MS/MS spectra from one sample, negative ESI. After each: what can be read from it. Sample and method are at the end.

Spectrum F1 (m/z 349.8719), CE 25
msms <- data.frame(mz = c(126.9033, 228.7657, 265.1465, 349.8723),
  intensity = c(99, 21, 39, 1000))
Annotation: Reads as inorganic or metal-containing ion. (p = 0.80). tR 514 s.

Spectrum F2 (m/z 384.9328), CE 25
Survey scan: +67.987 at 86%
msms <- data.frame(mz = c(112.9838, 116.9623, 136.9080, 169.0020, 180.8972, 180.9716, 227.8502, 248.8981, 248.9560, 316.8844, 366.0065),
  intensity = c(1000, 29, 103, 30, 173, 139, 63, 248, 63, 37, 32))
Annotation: Reads as inorganic or metal-containing ion. (p = 0.80). tR 510 s.

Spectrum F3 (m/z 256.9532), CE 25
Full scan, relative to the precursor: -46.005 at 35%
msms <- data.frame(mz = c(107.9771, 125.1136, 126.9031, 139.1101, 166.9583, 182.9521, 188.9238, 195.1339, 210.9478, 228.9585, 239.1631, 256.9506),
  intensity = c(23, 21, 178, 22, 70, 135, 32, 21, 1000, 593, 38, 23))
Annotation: Reads as inorganic or metal-containing ion. (p = 0.80). tR 512 s.

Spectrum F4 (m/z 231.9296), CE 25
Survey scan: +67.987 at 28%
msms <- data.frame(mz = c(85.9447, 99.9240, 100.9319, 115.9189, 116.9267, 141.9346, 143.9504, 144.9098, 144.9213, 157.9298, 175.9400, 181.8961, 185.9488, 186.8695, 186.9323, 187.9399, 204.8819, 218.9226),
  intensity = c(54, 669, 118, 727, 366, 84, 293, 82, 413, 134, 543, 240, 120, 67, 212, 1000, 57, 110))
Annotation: Reads as inorganic or metal-containing ion. (p = 0.80). tR 513 s.

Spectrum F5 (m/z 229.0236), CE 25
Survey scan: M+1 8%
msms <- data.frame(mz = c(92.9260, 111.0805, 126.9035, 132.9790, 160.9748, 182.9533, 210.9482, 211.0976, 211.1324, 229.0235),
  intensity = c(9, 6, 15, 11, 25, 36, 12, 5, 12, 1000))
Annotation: Reads as inorganic or metal-containing ion. (p = 0.80). tR 509 s.

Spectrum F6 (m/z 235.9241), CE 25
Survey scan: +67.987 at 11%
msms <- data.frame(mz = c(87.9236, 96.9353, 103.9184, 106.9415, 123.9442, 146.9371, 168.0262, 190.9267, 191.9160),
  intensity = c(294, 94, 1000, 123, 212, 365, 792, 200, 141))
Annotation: Reads as inorganic or metal-containing ion. (p = 0.80). tR 515 s.

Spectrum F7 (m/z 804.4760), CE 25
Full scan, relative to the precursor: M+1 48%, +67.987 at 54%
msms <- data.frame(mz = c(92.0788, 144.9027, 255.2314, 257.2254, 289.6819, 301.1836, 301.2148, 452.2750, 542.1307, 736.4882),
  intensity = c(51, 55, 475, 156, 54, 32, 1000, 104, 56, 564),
  label = c(NA, NA, "C16H31O2-", "C19H29-", NA, NA, "C20H29O2-", NA, NA, "C41H71NO8P-"))
Annotation: Tentatively the lipid PE 36:5 (C41H72NO8P, [M-H+HCOONa]-). Another ion of the same compound would help confirm this. (p = 0.69). tR 513 s.

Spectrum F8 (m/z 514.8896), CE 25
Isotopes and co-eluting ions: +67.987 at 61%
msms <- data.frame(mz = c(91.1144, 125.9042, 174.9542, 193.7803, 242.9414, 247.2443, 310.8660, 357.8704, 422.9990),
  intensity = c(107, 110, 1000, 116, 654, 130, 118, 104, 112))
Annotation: Reads as inorganic or metal-containing ion. (p = 0.80). tR 516 s.

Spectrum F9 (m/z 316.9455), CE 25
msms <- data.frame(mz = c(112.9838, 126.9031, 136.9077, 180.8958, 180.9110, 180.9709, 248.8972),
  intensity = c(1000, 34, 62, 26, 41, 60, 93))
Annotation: Reads as inorganic or metal-containing ion. (p = 0.80) The spectrum may be mixed. tR 514 s.

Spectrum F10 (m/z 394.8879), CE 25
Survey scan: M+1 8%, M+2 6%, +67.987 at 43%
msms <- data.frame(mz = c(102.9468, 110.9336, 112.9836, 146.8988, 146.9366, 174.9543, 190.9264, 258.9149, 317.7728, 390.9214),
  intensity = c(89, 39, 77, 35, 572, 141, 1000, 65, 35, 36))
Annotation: Reads as inorganic or metal-containing ion. (p = 0.80). tR 510 s.

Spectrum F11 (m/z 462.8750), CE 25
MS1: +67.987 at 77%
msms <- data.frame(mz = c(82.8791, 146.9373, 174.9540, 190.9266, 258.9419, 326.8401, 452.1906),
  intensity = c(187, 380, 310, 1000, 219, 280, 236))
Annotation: Reads as inorganic or metal-containing ion. (p = 0.80). tR 513 s.

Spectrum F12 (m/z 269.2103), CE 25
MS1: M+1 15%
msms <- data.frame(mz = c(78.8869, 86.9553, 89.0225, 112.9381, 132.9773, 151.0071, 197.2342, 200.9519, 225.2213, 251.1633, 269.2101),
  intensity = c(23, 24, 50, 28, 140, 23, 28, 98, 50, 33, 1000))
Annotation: Ion formula probably C16H29O3-. A better scan would help confirm this. tR 512 s.

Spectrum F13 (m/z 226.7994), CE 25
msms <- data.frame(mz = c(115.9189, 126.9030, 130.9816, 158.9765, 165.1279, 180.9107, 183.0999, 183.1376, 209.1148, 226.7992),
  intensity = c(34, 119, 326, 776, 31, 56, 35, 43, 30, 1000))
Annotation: Reads as inorganic or metal-containing ion. (p = 0.80) The spectrum may be mixed. tR 516 s.

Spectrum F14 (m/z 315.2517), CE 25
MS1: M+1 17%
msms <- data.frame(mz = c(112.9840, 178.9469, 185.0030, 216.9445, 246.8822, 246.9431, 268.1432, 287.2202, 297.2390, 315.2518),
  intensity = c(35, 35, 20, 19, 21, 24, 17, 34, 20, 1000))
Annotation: Ion formula C18H35O4-; adduct and structure open. A better scan would help confirm this. tR 511 s.

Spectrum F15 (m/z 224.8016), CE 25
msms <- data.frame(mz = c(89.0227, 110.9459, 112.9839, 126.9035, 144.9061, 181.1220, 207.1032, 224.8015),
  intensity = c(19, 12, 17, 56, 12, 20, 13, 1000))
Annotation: Reads as inorganic or metal-containing ion. A better scan would help confirm this. (p = 0.78). tR 516 s.

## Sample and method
Organism or sample type: Mus musculus
Instrument: Thermo Q Exactive Plus Orbitrap
Study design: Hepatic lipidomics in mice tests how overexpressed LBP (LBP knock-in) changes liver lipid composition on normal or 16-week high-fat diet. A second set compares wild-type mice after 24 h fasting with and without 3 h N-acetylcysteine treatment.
Sample metadata: method: negative mode, reversed phase C18; genotype: wild type; material: liver; time: 16 weeks; treatment: normal diet
Data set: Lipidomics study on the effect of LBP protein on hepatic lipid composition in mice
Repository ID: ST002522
